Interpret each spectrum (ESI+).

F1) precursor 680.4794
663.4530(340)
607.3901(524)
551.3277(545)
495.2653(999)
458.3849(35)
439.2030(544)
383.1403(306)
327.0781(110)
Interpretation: Losses from the precursor: NH3 to 663.4530. Likely Tris(2,4-di-tert-butylphenyl)phosphate, CC(C)(C)c1ccc(OP(=O)(Oc2ccc(C(C)(C)C)cc2C(C)(C)C)Oc2ccc(C(C)(C)C)cc2C(C)(C)C)c(C(C)(C)C)c1 (C42H63O4P, [M+NH4]+). (p = 0.84). RT = 11.9 min.
Structure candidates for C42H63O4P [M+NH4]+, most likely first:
- Tris(2,4-di-tert-butylphenyl)phosphate, CC(C)(C)c1ccc(OP(=O)(Oc2ccc(C(C)(C)C)cc2C(C)(C)C)Oc2ccc(C(C)(C)C)cc2C(C)(C)C)c(C(C)(C)C)c1, p=84%
- none of these, p=16%

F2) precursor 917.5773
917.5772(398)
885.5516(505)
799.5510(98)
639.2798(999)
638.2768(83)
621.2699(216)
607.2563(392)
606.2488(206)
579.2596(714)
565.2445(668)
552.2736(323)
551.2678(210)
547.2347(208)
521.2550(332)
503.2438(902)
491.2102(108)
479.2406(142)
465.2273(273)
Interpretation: Losses from the precursor: CH4O to 885.5516. Tentative composition C56H77N4O7+. (p = 0.54). RT = 12.1 min.
Structure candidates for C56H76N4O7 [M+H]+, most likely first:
- C=Cc1c(C)c2cc3nc(c4c5nc(cc6[nH]c(cc1[nH]2)c(C)c6CC)C(C)=C5C(=O)OC4(OC)C(=O)OC)C(CCC(=O)OCC=C(C)CCCC(C)CCCC(C)CCCC(C)C)C3C, p=27%
- C=Cc1c2[nH]c(c1C)C=C1N=C(C(=C(O)C(=O)OC)C3=NC(=CC4=NC(=C2)C(C)=C4CC)C(C)=C3C(=O)OC)C(CCC(=O)OCC=C(C)CCCC(C)CCCC(C)CCCC(C)C)C1C, p=4%
- none of these, p=69%

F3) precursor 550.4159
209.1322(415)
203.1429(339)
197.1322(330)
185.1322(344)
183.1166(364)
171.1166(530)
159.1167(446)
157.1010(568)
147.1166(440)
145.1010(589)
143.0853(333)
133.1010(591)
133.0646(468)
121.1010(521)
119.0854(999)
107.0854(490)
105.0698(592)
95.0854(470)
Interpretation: Fragments with one fitting formula: 157.1010 C12H13+, 145.1010 C11H13+, 133.1010 C10H13+, 119.0854 C9H11+, 105.0698 C8H9+. RT = 11.5 min

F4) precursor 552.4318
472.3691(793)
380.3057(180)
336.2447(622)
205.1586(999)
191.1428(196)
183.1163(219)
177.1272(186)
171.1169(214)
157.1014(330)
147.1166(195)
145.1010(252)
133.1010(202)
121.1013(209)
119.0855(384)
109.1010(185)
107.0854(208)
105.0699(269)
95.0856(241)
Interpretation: Fragments with one fitting formula: 157.1014 C12H13+, 145.1010 C11H13+, 119.0855 C9H11+, 105.0699 C8H9+, 95.0856 C7H11+. RT = 12.4 min

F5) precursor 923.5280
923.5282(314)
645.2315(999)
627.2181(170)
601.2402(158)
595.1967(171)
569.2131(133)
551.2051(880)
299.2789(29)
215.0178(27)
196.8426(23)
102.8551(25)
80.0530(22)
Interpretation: Ion C55H72N4NaO7+, likely [M+Na]+ of C55H72N4O7; structure open. This ion alone may not settle the call. (p = 0.79). RT = 13.7 min

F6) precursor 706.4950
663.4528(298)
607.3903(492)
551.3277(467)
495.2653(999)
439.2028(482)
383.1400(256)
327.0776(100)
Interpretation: Ranked ion formulas (unconfirmed): C46H64N3O3+ (100% of fragment height). RT = 11.8 min

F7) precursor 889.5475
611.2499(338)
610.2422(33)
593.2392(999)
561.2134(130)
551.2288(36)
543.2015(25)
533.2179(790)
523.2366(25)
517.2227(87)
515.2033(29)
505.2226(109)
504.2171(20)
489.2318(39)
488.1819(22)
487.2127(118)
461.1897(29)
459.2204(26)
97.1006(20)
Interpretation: Fragments: 611.2499 C34H35N4O7+, 593.2392 C34H33N4O6+, 561.2134 C33H29N4O5+, 533.2179 C32H29N4O4+. Ion C54H73N4O7+, likely [M+H]+ of C54H72N4O7; structure open. Class: Tetrapyrroles and derivatives. (p = 0.84). RT = 13.3 min

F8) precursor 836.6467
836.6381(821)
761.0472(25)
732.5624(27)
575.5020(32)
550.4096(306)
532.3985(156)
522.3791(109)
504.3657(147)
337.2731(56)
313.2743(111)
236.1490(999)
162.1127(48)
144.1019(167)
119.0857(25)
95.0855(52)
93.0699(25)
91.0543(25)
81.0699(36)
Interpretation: Fragments with one fitting formula: 144.1019 C7H14NO2+, 95.0855 C7H11+. RT = 11.9 min

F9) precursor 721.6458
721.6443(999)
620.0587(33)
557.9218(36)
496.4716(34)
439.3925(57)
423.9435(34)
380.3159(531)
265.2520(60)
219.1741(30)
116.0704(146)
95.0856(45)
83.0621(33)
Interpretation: Ranked ion formulas (unconfirmed): C44H85N2O5+ (66% of fragment height). Under C44H85N2O5+: main product ions: 380.3159 C23H42NO3+, 265.2520 C18H33O+, 116.0704 C5H10NO2+. RT = 13.7 min

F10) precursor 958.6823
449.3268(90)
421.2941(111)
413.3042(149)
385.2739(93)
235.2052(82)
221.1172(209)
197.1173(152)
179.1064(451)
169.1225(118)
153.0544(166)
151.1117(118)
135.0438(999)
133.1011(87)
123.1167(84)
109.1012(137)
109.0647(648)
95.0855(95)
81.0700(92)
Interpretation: Fragments with one fitting formula: 169.1225 C10H17O2+, 153.0544 C8H9O3+, 151.1117 C10H15O+, 109.1012 C8H13+, 109.0647 C7H9O+. RT = 12.0 min

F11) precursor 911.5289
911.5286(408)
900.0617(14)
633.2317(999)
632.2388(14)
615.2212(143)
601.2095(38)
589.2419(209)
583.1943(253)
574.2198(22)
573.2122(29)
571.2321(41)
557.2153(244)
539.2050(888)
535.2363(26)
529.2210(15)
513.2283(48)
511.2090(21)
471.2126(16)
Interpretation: Main product ions: 615.2212 C34H32N4NaO6+, 583.1943 C33H28N4NaO5+. Ion C54H72N4NaO7+, likely [M+Na]+ of C54H72N4O7; structure open. (p = 0.76). RT = 13.3 min

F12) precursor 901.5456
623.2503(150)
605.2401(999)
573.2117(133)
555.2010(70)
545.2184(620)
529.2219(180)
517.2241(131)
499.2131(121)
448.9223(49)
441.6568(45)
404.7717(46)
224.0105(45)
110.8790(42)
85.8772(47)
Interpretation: Ion C55H73N4O7+, likely [M+H]+ of C55H72N4O7; structure open. (p = 0.86). RT = 13.6 min.
Structure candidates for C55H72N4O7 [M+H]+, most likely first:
- C=Cc1c(C)c2cc3nc(c4c5[nH]c(cc6nc(cc1[nH]2)C(C=O)=C6CC)c(C)c5C(=O)C4(O)C(=O)OC)C(CCC(=O)OCC=C(C)CCCC(C)CCCC(C)CCCC(C)C)C3C, p=30%
- C=Cc1c(C)c2cc3nc(c4c5[nH]c(cc6nc(cc1[nH]2)C(C=O)=C6CC)c(C)c5C(=O)C4C(=O)OC)C(CCC(=O)OCC=C(C)CCCC(C)CCCC(C)CCCC(C)C)C3(C)O (in silico), p=3%
- none of these, p=67%

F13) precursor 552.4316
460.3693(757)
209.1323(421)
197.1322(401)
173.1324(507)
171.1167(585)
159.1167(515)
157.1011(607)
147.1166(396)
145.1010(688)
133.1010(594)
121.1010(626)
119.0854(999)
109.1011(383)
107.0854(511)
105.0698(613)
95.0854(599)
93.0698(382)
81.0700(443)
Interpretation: Fragments with one fitting formula: 157.1011 C12H13+, 145.1010 C11H13+, 121.1010 C9H13+, 119.0854 C9H11+, 105.0698 C8H9+. Ranked ion formulas (unconfirmed): C38H54N3+ (100% of fragment height). RT = 11.3 min

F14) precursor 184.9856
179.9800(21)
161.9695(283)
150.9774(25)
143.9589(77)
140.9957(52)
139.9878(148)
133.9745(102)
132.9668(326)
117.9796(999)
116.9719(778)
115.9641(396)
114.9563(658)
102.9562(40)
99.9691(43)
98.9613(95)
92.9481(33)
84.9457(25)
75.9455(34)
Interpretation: Reads as inorganic or metal-containing ion. (p = 0.80). RT = 13.7 min

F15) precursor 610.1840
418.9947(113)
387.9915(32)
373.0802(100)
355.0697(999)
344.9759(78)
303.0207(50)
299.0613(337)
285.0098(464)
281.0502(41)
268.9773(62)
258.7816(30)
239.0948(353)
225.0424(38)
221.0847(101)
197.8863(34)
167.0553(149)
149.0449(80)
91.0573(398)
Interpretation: Reads as siloxane background ion. (p = 0.95). RT = 11.5 min

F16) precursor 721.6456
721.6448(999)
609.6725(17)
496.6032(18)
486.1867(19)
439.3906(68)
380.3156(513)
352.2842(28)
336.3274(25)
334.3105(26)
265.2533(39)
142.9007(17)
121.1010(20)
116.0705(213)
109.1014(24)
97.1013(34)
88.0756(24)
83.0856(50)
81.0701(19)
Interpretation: Ranked ion formulas (unconfirmed): C44H85N2O5+ (82% of fragment height). Under C44H85N2O5+: main product ions: 439.3906 C26H51N2O3+, 380.3156 C23H42NO3+, 116.0705 C5H10NO2+. RT = 13.0 min

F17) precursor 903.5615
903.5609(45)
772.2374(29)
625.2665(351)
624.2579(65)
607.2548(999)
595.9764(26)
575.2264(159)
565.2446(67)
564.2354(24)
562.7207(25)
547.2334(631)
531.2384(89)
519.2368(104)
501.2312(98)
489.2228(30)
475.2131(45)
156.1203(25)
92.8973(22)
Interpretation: Ion C55H75N4O7+, likely [M+H]+ of C55H74N4O7; structure open. (p = 0.80). RT = 13.0 min.
Structure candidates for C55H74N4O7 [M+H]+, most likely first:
- C=Cc1c(C)c2cc3nc(c4c5nc(cc6[nH]c(cc1[nH]2)c(C)c6CC)C(C)=C5C(=O)OC4(O)C(=O)OC)C(CCC(=O)OCC=C(C)CCCC(C)CCCC(C)CCCC(C)C)C3C, p=29%
- C=Cc1c(C)c2cc3nc(c4c5[nH]c(cc6nc(cc1[nH]2)C(CO)=C6CC)c(C)c5C(=O)C4(O)C(=O)OC)C(CCC(=O)OCC=C(C)CCCC(C)CCCC(C)CCCC(C)C)C3C (in silico), p=9%
- none of these, p=62%

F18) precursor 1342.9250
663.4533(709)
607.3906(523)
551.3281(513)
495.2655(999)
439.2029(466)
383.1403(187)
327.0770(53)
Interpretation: The ion is C84H130NO8P2+. This ion alone may not settle the call. Some main peaks are unassigned, so the spectrum may be mixed. RT = 11.8 min

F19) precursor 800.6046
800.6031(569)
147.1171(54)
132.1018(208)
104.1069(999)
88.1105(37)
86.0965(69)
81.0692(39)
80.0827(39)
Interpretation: Tentative composition C48H82NO8+. RT = 11.3 min

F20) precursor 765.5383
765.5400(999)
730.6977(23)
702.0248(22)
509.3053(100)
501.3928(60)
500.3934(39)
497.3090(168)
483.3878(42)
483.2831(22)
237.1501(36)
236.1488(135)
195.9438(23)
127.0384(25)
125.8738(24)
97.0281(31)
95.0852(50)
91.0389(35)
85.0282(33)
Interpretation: Fragments with one fitting formula: 95.0852 C7H11+, 91.0389 C3H7O3+, 85.0282 C4H5O2+. RT = 11.4 min

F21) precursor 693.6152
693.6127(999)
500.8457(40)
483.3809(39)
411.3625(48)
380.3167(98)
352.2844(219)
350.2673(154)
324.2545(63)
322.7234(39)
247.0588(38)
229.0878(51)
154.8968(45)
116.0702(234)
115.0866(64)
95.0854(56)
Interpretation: Fragments with one fitting formula: 116.0702 C5H10NO2+, 115.0866 C5H11N2O+, 95.0854 C7H11+. Ranked ion formulas (unconfirmed): C42H81N2O5+ (78% of fragment height). RT = 11.8 min

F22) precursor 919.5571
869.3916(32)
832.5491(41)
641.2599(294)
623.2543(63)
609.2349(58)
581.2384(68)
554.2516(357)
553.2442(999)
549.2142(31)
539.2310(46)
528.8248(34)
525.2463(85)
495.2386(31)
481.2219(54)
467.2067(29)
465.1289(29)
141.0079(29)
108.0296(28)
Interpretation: Tentative composition C55H75N4O8+. This ion alone may not settle the call. (p = 0.65). RT = 13.6 min

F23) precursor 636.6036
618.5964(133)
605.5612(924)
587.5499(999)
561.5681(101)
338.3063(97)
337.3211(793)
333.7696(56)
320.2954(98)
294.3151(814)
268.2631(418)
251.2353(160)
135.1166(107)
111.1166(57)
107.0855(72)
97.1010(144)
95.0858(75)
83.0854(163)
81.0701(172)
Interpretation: Losses from the precursor: CH5N to 605.5612. Ranked ion formulas (unconfirmed): C39H78N3O3+ (85% of fragment height). If right, neutral C39H77N3O3, [M+H]+. Under C39H78N3O3+: fragments: 605.5612 C38H73N2O3+, 587.5499 C38H71N2O2+, 337.3211 C21H41N2O+, 294.3151 C20H40N+. RT = 12.0 min

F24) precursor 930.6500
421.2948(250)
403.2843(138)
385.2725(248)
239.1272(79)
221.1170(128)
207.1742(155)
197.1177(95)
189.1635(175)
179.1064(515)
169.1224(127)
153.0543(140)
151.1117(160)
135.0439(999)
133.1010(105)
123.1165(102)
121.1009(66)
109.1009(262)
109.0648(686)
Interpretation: Fragments with one fitting formula: 169.1224 C10H17O2+, 151.1117 C10H15O+, 133.1010 C10H13+, 109.1009 C8H13+, 109.0648 C7H9O+. RT = 11.2 min

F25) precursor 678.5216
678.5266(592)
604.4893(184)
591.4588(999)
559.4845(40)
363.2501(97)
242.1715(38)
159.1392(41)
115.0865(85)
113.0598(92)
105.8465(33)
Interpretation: Fragments with one fitting formula: 115.0865 C5H11N2O+, 113.0598 C6H9O2+. RT = 12.0 min

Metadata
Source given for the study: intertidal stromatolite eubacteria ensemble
MS platform: Q Exactive
Preparation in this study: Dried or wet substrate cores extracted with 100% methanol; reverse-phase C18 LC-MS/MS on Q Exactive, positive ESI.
Sample metadata: setting: Middle of pool; material: stromatolite substrate core; core depth: top; time: day 2; extract: methanol (100%); method: C18 reverse phase, positive ESI, Q Exactive
Project: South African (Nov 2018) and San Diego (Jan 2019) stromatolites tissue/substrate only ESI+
